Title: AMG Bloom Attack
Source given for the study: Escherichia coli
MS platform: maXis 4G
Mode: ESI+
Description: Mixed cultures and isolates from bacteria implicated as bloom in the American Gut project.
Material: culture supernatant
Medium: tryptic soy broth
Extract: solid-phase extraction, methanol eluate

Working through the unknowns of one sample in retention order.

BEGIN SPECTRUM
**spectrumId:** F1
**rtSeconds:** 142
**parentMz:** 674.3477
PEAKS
674.350 (20) (precursor)
506.246 (2)
505.246 (19)
504.244 (72)
431.226 (6)
407.191 (2)
403.232 (3)
268.164 (5) (C13H22N3O3+)
261.123 (9) (C14H17N2O3+)
245.131 (11)
244.128 (100)
234.132 (2)
233.128 (16) (C13H17N2O2+)
227.102 (5)
171.113 (4) (C8H15N2O2+)
147.076 (20) (C5H11N2O3+)
143.117 (6) (C7H15N2O+)
136.075 (5) (C8H10NO+)
130.049 (6) (C5H8NO3+)
END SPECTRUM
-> Tentatively CC(N)C(=O)NC(C(=O)N1CCCC1C(=O)NC(Cc1ccc(O)cc1)C(=O)N1CCCC1C(=O)NC(CCC(N)=O)C(=O)O)C(C)C or a related isomer (C32H47N7O9, [M+H]+). (p = 0.51).
Chance of each structure for C32H47N7O9 [M+H]+: CC(N)C(=O)NC(C(=O)N1CCCC1C(=O)NC(Cc1ccc(O)cc1)C(=O)N1CCCC1C(=O)NC(CCC(N)=O)C(=O)O)C(C)C: 0.51 | other: 0.49

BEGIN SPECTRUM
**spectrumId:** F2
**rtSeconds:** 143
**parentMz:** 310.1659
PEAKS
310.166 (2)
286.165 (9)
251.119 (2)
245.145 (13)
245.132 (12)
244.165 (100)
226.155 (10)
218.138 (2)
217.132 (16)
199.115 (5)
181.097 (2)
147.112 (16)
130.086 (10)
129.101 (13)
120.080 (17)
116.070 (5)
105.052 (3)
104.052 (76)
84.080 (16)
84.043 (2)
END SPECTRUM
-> Ion formula probably C16H24NO5+. May be an in-source fragment.

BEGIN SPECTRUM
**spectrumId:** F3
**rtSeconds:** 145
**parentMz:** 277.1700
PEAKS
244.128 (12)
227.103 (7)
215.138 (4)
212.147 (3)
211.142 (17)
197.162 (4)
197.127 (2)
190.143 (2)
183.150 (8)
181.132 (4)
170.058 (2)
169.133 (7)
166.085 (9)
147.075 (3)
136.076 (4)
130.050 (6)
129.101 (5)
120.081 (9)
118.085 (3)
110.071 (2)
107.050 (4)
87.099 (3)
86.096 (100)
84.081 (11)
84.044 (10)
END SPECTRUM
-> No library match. No formula scored well. Fragments with one fitting formula: 120.081 C8H10N+, 86.096 C5H12N+, 84.081 C5H10N+.

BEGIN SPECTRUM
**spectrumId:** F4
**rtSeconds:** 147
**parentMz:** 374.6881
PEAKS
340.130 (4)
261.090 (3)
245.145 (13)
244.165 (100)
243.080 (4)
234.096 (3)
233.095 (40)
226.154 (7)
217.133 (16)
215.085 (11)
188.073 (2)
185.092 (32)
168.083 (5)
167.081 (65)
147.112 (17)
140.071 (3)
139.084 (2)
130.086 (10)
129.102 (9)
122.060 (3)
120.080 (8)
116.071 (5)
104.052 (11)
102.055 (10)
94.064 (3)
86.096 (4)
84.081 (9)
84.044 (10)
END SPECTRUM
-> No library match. No formula scored well. Fragments with one fitting formula: 102.055 C4H8NO2+, 84.081 C5H10N+.

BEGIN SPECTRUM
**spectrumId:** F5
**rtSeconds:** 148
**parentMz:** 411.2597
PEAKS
411.260 (23) (precursor)
365.255 (5) (C19H33N4O3+ (loss of CH2O2))
299.181 (6)
298.176 (46) (C14H24N3O4+)
294.180 (5) (C15H24N3O3+)
216.143 (9)
215.138 (100) (C10H19N2O3+)
211.146 (3)
198.130 (3)
197.128 (29) (C10H17N2O2+)
196.117 (2)
195.113 (25) (C10H15N2O2+)
181.096 (6) (C9H13N2O2+)
170.136 (3)
169.134 (21) (C9H17N2O+)
167.118 (12) (C9H15N2O+)
153.102 (28) (C8H13N2O+)
141.137 (4) (C8H17N2+)
140.125 (2)
139.122 (20) (C8H15N2+)
116.071 (5) (C5H10NO2+)
113.071 (2)
112.111 (6) (C7H14N+)
98.096 (4) (C6H12N+)
86.096 (6) (C5H12N+)
83.060 (9) (C4H7N2+)
END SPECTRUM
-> C20H35N4O5+; most likely C20H34N4O5 as [M+H]+. No structure assigned. (p = 0.83)

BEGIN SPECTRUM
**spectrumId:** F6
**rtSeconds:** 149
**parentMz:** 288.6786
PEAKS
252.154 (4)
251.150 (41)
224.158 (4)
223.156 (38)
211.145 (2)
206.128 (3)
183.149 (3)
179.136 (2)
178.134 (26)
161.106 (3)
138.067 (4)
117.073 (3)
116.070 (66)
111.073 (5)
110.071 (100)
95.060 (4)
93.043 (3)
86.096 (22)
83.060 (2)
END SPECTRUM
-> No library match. No formula scored well. Fragments with one fitting formula: 86.096 C5H12N+.

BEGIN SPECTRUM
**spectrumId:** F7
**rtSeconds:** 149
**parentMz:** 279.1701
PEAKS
279.171 (13) (precursor)
233.163 (3)
167.089 (3)
166.086 (16) (C9H12NO2+)
132.101 (5) (C6H14NO2+)
121.083 (7)
120.080 (92) (C8H10N+)
103.053 (3)
87.100 (7)
86.096 (100) (C5H12N+)
END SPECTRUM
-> [M+H]+ of C15H22N2O3; probably H-Ile-Phe, CCC(C)C(N)C(=O)NC(Cc1ccccc1)C(=O)O or a near isomer. Class: Carboxylic acids and derivatives. (p = 0.73).
Chance of each structure for C15H22N2O3 [M+H]+: H-Ile-Phe, CCC(C)C(N)C(=O)NC(Cc1ccccc1)C(=O)O: 0.35 | H-Leu-Phe-OH, CC(C)CC(N)C(=O)NC(Cc1ccccc1)C(=O)O: 0.22 | other: 0.43

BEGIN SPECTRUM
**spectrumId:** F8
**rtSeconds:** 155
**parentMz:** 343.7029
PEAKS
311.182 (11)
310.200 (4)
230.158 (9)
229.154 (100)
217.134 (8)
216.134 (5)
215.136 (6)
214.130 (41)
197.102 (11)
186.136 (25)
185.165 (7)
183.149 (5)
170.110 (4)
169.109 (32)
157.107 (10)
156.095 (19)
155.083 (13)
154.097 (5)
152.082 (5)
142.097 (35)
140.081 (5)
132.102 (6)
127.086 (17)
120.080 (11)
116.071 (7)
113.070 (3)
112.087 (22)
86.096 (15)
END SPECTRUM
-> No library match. No formula scored well. Fragments with one fitting formula: 116.071 C5H10NO2+, 86.096 C5H12N+.

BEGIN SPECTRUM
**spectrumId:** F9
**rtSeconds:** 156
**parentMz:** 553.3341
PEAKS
553.336 (2) (precursor)
327.210 (17)
326.207 (100)
325.185 (5)
230.158 (5)
229.155 (32) (C11H21N2O3+)
228.135 (6) (C10H18N3O3+)
200.140 (15) (C9H18N3O2+)
183.113 (3)
155.118 (5) (C8H15N2O+)
141.102 (3)
86.096 (6) (C5H12N+)
END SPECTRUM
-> Tentatively CCC(C)C(NC(=O)C(N)CC(N)=O)C(=O)N1CCCC1C(=O)N1CCCC1C(=O)NC(CC(C)C)C(=O)O or a related isomer (C26H44N6O7, [M+H]+). Class: Polypeptides. (p = 0.52).
Chance of each structure for C26H44N6O7 [M+H]+: CCC(C)C(NC(=O)C(N)CC(N)=O)C(=O)N1CCCC1C(=O)N1CCCC1C(=O)NC(CC(C)C)C(=O)O: 0.30 | CCC(C)C(NC(=O)C1CCCN1C(=O)C1CCCN1C(=O)C(NC(=O)C(N)CC(N)=O)C(C)CC)C(=O)O (in silico): 0.10 | other: 0.60

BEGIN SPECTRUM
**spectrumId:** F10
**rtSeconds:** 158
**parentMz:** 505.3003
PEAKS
468.248 (3)
438.268 (2)
339.203 (3)
277.154 (4)
249.160 (12) (C14H21N2O2+)
231.117 (3)
230.158 (12)
230.113 (33) (C9H16N3O4+)
229.155 (100) (C11H21N2O3+)
226.119 (7) (C10H16N3O3+)
213.087 (3)
198.125 (2)
197.128 (2)
183.149 (2)
136.075 (19) (C8H10NO+)
86.096 (8) (C5H12N+)
END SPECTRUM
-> C26H41N4O6+; most likely C26H40N4O6 as [M+H]+. No structure assigned. (p = 0.89)

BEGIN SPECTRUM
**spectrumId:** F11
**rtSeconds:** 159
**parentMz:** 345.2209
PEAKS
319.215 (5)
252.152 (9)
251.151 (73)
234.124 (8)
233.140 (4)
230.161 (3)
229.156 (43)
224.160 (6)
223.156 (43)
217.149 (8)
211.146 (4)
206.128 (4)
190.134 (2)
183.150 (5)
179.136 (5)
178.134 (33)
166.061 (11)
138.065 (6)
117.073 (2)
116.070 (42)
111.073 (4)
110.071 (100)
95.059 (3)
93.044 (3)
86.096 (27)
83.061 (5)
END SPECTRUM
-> Reads as magnesium adduct ion (MgC13H34N2O5Na+). (p = 0.51)

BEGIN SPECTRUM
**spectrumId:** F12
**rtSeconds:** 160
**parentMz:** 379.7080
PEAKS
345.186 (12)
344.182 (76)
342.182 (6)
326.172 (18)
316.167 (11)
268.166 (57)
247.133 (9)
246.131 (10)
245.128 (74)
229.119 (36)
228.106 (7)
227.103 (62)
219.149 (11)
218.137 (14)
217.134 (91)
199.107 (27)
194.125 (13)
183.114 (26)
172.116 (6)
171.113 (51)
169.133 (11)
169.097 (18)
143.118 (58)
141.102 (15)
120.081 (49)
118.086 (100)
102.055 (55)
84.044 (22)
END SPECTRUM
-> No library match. No formula scored well. Fragments with one fitting formula: 120.081 C8H10N+, 118.086 C5H12NO2+, 102.055 C4H8NO2+.

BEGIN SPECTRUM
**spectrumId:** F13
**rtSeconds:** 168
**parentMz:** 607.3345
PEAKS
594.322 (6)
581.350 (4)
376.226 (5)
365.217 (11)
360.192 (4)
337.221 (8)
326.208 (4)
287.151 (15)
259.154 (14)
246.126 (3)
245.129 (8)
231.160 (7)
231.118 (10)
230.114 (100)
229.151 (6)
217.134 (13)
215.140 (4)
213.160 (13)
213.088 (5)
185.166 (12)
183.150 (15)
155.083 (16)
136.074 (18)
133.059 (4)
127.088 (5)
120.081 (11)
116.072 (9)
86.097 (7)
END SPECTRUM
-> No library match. No formula scored well. Fragments with one fitting formula: 120.081 C8H10N+, 116.072 C5H10NO2+, 86.097 C5H12N+.

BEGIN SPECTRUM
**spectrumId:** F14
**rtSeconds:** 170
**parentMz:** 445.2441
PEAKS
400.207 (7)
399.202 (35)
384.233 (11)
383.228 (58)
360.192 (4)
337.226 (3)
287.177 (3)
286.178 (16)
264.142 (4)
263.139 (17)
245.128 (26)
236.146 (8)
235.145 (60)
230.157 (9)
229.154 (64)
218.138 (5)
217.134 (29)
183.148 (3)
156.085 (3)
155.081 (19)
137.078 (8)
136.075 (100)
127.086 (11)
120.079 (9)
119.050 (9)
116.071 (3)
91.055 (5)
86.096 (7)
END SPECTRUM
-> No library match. Formula candidates: C23H33N4O5+ (97% of fragment height). Precursor loses C2H6O to 399.202. Fragments with one fitting formula: 86.096 C5H12N+.

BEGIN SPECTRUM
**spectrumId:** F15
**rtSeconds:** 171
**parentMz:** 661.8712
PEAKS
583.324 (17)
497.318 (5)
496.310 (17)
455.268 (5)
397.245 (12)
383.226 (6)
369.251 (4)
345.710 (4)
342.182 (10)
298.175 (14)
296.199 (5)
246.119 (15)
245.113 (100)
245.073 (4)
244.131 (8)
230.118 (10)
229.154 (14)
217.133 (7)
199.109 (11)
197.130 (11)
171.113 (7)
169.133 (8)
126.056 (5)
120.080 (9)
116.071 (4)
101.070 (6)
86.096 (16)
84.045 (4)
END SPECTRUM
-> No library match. No formula scored well. Fragments with one fitting formula: 101.070 C4H9N2O+, 86.096 C5H12N+.

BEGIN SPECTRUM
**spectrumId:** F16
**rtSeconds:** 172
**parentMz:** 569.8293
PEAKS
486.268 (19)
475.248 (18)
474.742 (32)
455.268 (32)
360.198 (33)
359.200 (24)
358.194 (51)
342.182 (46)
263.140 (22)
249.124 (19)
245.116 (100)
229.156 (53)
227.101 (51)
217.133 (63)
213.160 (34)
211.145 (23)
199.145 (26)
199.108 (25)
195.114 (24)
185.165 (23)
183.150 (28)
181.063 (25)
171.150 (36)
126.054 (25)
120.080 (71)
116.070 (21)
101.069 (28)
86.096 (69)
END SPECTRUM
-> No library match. No formula scored well. Fragments with one fitting formula: 116.070 C5H10NO2+, 101.069 C4H9N2O+, 86.096 C5H12N+.

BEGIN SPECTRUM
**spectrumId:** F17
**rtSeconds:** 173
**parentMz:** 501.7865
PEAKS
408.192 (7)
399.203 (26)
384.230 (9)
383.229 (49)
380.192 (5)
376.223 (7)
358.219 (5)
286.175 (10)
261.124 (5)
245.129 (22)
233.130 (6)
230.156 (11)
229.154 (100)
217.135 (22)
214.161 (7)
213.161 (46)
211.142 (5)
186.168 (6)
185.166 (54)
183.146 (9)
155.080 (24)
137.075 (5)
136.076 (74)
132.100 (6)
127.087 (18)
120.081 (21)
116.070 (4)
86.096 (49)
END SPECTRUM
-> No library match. No formula scored well. Fragments with one fitting formula: 120.081 C8H10N+, 86.096 C5H12N+.

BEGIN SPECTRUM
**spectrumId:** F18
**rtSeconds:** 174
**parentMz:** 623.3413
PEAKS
623.340 (5) (precursor)
607.315 (7)
606.314 (20) (C29H44N5O9+ (loss of NH3))
540.000 (3)
440.252 (11)
396.203 (4)
395.194 (17) (C18H27N4O6+)
393.974 (5)
344.186 (3)
326.207 (3)
309.143 (11)
282.153 (4)
281.151 (22)
247.932 (4)
246.922 (4)
245.934 (4)
245.128 (4)
230.158 (13)
230.115 (6)
229.155 (100) (C11H21N2O3+)
217.134 (7) (C13H17N2O+)
212.104 (23)
171.149 (5) (C9H19N2O+)
167.082 (7) (C8H11N2O2+)
156.101 (6) (C8H14NO2+)
132.100 (4)
120.081 (8) (C8H10N+)
86.096 (7) (C5H12N+)
END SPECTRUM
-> C29H47N6O9+; most likely C29H46N6O9 as [M+H]+. No structure assigned. (p = 0.79)

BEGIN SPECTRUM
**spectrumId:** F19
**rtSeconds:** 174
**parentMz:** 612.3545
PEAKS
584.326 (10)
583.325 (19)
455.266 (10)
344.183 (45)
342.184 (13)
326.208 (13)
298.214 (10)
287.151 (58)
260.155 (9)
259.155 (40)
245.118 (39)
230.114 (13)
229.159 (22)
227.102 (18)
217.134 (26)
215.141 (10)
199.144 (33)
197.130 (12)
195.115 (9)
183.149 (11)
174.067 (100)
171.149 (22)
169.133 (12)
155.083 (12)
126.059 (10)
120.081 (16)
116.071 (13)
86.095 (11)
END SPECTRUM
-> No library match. No formula scored well. Precursor loses C2H4 to 584.326. Fragments with one fitting formula: 120.081 C8H10N+, 116.071 C5H10NO2+, 86.095 C5H12N+.
